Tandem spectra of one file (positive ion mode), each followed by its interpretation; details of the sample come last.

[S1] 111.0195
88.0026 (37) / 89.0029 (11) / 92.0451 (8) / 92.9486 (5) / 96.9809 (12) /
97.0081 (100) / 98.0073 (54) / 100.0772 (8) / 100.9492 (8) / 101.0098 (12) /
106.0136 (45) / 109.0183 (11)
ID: Ion formula probably C2H8O3P+. This scan alone may not settle the call. Observed at 827 s.

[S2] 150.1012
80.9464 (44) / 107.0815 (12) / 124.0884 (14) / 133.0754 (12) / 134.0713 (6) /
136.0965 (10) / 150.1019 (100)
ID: Likely formula C8H11N3 ([M+H]+, ion C8H12N3+). Observed at 828 s.

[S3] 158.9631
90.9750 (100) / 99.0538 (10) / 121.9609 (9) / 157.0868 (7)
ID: Reads as salt cluster ion (C2H2O4Na3+). This scan alone may not settle the call. Observed at 828 s.

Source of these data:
Organism: Citrus sinensis
Instrument: maXis 4G
Preparation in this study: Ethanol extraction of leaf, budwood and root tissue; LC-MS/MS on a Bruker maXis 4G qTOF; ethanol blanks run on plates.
Setting: orchard grove
Extract: ethanol
Disease rating: 3.5
Genotype: rootstock Cleopatra Mandarin
Strain: Temple scion
Material: Budwood
Study: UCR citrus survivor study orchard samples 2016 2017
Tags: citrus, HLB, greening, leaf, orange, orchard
